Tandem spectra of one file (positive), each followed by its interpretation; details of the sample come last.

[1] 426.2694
78.074:47 132.081:74[C9H10N+] 133.086:64[C6H13O3+] 166.086:45[C9H12NO2+] 187.096:721[C9H15O4+] 192.102:111[C11H14NO2+] 194.117:87[C11H16NO2+] 208.133:51 231.122:193[C11H19O5+] 234.185:47[C15H24NO+] 239.148:76[C10H23O6+] 240.122:58 275.148:159 350.209:61 363.201:182[C17H31O8+ loss of C2H9NO] 382.236:92 390.224:118 394.198:328 408.152:79 408.204:107 426.271:999[precursor]
ID: Ion formula probably C19H40NO9+. This ion alone may not settle the call. tR 4.5 min.

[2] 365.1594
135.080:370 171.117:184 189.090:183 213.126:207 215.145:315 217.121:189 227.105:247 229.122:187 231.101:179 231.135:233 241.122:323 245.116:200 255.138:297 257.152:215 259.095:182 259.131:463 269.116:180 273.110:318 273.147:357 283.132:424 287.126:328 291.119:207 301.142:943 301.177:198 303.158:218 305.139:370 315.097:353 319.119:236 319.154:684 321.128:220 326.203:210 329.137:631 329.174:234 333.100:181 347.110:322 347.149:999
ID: Formula candidates: C19H25O7+ (57% of fragment height). Top candidate: [M+H]+ of C19H24O7. If C19H25O7+: main product ions: 347.149 C19H23O6+, 329.137 C19H21O5+, 319.154 C18H23O5+, 303.158 C18H23O4+, 301.142 C18H21O4+, 287.126 C17H19O4+, 283.132 C18H19O3+, 273.147 C17H21O3+, 269.116 C17H17O3+, 259.131 C16H19O3+, 259.095 C15H15O4+, 257.152 C17H21O2+, 255.138 C17H19O2+, 245.116 C15H17O3+, 241.122 C16H17O2+, 231.101 C14H15O3+, 229.122 C15H17O2+, 227.105 C15H15O2+, 217.121 C14H17O2+, 213.126 C15H17O+, 189.090 C12H13O2+, 171.117 C13H15+, 135.080 C9H11O+. Losses from the precursor: H2O to 347.149, 2 H2O to 329.137, CH2O2 to 319.154, CH2O2 + H2O to 301.142. tR 4.6 min.

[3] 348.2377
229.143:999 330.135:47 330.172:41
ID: Formula candidates: C17H34NO6+ (47% of fragment height). tR 4.6 min.

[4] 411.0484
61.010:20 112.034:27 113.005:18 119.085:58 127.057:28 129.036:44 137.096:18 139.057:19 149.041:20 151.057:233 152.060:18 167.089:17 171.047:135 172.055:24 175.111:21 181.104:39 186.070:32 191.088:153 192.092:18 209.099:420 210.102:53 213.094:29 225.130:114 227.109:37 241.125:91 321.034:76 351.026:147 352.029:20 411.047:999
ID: Formula candidates: C16H20BrN4O2S+ (85% of fragment height). Top candidate: [M+H]+ of C16H19BrN4O2S. If C16H20BrN4O2S+: fragments: 351.026 C14H16BrN4S+, 321.034 C13H14BrN4O+, 227.109 C12H19O2S+, 213.094 C11H17O2S+, 209.099 C12H17OS+, 191.088 C12H15S+, 181.104 C11H17S+, 175.111 C12H15O+, 171.047 C8H11O2S+, 167.089 C10H15S+, 151.057 C9H11S+, 149.041 C9H9S+, 139.057 C8H11S+, 137.096 C9H13O+, 129.036 C6H9OS+, 127.057 C7H11S+, 119.085 C9H11+, 113.005 C5H5OS+, 61.010 C2H5S+. Losses from the precursor: C2H4O2 to 351.026. tR 4.7 min.

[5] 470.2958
89.059:63[C4H9O2+] 133.085:87[C6H13O3+] 169.086:66[C9H13O3+] 187.096:999[C9H15O4+] 201.111:110[C10H17O4+] 231.122:247[C11H19O5+] 275.148:302 283.174:72[C12H27O7+] 319.175:142 363.199:51 407.227:130[C19H35O9+ loss of C2H9NO] 434.287:62 453.159:52 470.292:130[precursor]
ID: Ion formula probably C21H44NO10+. This ion alone may not settle the call. tR 4.7 min.

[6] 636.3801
59.049:44[C3H7O+] 87.044:49[C4H7O2+] 89.059:298[C4H9O2+ from *CCOCCO] 117.054:999[C5H9O3+] 133.085:260[C6H13O3+ from *CCOCCOCCO] 161.080:105[C7H13O4+] 177.112:58[C8H17O4+ from *CCOCCOCCOCCO]
ID: [M+NH4]+ of C27H54O15, probably COC(=O)COCCOCCOCCOCCOCCOCCOCCOCCOCCOCCOCCOCCO. Likely class: Carboxylic acids and derivatives. tR 4.8 min.
Structure candidates for C27H54O15 [M+NH4]+, most likely first: COC(=O)COCCOCCOCCOCCOCCOCCOCCOCCOCCOCCOCCOCCO: 0.74; O=C(O)CCOCCOCCOCCOCCOCCOCCOCCOCCOCCOCCOCCOCCO: 0.06; something else: 0.20

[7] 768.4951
87.044:174[C4H7O2+] 89.059:999[C4H9O2+] 107.070:92[C4H11O3+] 131.069:52[C6H11O3+] 133.085:899[C6H13O3+] 177.111:159[C8H17O4+]
ID: Ion C34H74NO17+, likely [M+NH4]+ of C34H70O17; structure open. tR 4.5 min.
Structure candidates for C34H70O17 [M+NH4]+, most likely first: CCC(CO)(COCCOCCOCCOCCOCCOCCOCCO)COCCOCCOCCOCCOCCOCCOCCO (in silico): 0.07; CCC(COCCOCCOCCOCCO)(COCCOCCOCCOCCOCCO)COCCOCCOCCOCCOCCO (in silico): 0.04; something else: 0.89

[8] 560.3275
89.059:288[C4H9O2+] 133.085:339[C6H13O3+] 137.059:42[C8H9O2+] 155.070:314[C8H11O3+] 173.080:999[C8H13O4+] 177.111:75[C8H17O4+] 187.096:82[C9H15O4+] 199.096:42[C10H15O4+] 217.106:263[C10H17O5+] 261.132:321[C12H21O6+] 305.159:102[C14H25O7+]
ID: Tentatively O=C(O)CCCCC(=O)OCCOCCOCCOCCOCCOCCOCCOCCOCCO or a related isomer (C24H46O13, [M+NH4]+). tR 4.7 min.
Structure candidates for C24H46O13 [M+NH4]+, most likely first: O=C(O)CCCCC(=O)OCCOCCOCCOCCOCCOCCOCCOCCOCCO: 0.41; something else: 0.59

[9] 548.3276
89.059:262[C4H9O2+ from *CCOCCO] 117.054:999[C5H9O3+] 133.085:281[C6H13O3+ from *CCOCCOCCO] 161.080:108[C7H13O4+] 177.111:48[C8H17O4+ from *CCOCCOCCOCCO]
ID: [M+NH4]+ of C23H46O13, probably COC(=O)COCCOCCOCCOCCOCCOCCOCCOCCOCCOCCO. Likely class: Carboxylic acids and derivatives. tR 4.5 min.
Structure candidates for C23H46O13 [M+NH4]+, most likely first: COC(=O)COCCOCCOCCOCCOCCOCCOCCOCCOCCOCCO: 0.73; O=C(O)CCOCCOCCOCCOCCOCCOCCOCCOCCOCCOCCO: 0.04; something else: 0.23

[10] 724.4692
87.044:163[C4H7O2+] 89.059:999[C4H9O2+] 107.070:71[C4H11O3+] 131.070:66[C6H11O3+] 133.085:918[C6H13O3+] 177.112:179[C8H17O4+]
ID: Ion formula probably C32H70NO16+. tR 4.4 min.
Structure candidates for C32H66O16 [M+NH4]+, most likely first: OCCOCCOCCOCCOCCOCCOCCOCCCCOCCOCCOCCOCCOCCOCCOCCO (in silico): 0.11; CCOCCOCCOCCOCCOCCOCCOCCOCCOCCOCCOCCOCCOCCOCCOCCO: 0.04; something else: 0.85

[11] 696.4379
87.044:175[C4H7O2+] 89.059:999[C4H9O2+ from *CCOCCO] 107.070:77[C4H11O3+ from *OCCOCCO] 131.070:63[C6H11O3+] 133.085:932[C6H13O3+ from *CCOCCOCCO] 134.089:51 177.111:188[C8H17O4+ from *CCOCCOCCOCCO]
ID: [M+NH4]+ of C30H62O16, probably HO-PEG15-OH, OCCOCCOCCOCCOCCOCCOCCOCCOCCOCCOCCOCCOCCOCCOCCO. tR 4.4 min.
Structure candidates for C30H62O16 [M+NH4]+, most likely first: HO-PEG15-OH, OCCOCCOCCOCCOCCOCCOCCOCCOCCOCCOCCOCCOCCOCCOCCO: 0.89; something else: 0.11

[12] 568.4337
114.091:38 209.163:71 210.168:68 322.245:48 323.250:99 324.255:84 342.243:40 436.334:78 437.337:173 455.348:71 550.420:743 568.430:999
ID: Losses from the precursor: H2O to 550.420. Fragments with one fitting formula: 114.091 C6H12NO+. tR 4.4 min.

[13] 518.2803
59.049:44[C3H7O+] 89.059:59[C4H9O2+] 103.038:493[C4H7O3+] 103.075:50[C5H11O2+] 117.054:999[C5H9O3+] 118.057:96 133.085:63[C6H13O3+] 147.065:64[C6H11O4+] 161.080:137[C7H13O4+]
ID: Tentatively COC(=O)COCCOCCOCCOCCOCCOCCOCCOCCOCC(=O)O (C21H40O13, [M+NH4]+). Likely class: Carboxylic acids and derivatives. tR 4.4 min.
Structure candidates for C21H40O13 [M+NH4]+, most likely first: COC(=O)COCCOCCOCCOCCOCCOCCOCCOCCOCC(=O)O: 0.66; something else: 0.34

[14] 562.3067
87.044:45[C4H7O2+] 89.060:51[C4H9O2+] 103.038:503[C4H7O3+] 103.075:49[C5H11O2+] 117.054:999[C5H9O3+] 133.086:81[C6H13O3+] 147.066:51 161.080:117[C7H13O4+]
ID: Tentatively COC(=O)COCCOCCOCCOCCOCCOCCOCCOCCOCCOCC(=O)O (C23H44O14, [M+NH4]+). tR 4.6 min.
Structure candidates for C23H44O14 [M+NH4]+, most likely first: COC(=O)COCCOCCOCCOCCOCCOCCOCCOCCOCCOCC(=O)O: 0.63; something else: 0.37

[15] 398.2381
140.143:131 169.085:65[C9H13O3+] 187.096:999[C9H15O4+] 231.122:119 239.148:44[C10H23O6+] 259.131:47 275.148:104 277.143:47 317.138:69 335.148:89 345.133:42 354.180:40 362.161:51 363.141:75 363.203:96 380.169:97 381.154:48 398.233:346[precursor]
ID: Ion formula probably C17H36NO9+. The call may need more than this one scan. tR 4.5 min.

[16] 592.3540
87.043:43[C4H7O2+] 89.059:269[C4H9O2+ from *CCOCCO] 117.054:999[C5H9O3+] 133.085:278[C6H13O3+ from *CCOCCOCCO] 161.080:138[C7H13O4+] 166.122:58[C10H16NO+] 177.112:55[C8H17O4+ from *CCOCCOCCOCCO]
ID: [M+NH4]+ of C25H50O14, probably COC(=O)COCCOCCOCCOCCOCCOCCOCCOCCOCCOCCOCCO. tR 4.6 min.
Structure candidates for C25H50O14 [M+NH4]+, most likely first: COC(=O)COCCOCCOCCOCCOCCOCCOCCOCCOCCOCCOCCO: 0.73; something else: 0.27

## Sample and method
Source given for the study: environmental samples
Mass spectrometer: LTQ Orbitrap Elite
Sample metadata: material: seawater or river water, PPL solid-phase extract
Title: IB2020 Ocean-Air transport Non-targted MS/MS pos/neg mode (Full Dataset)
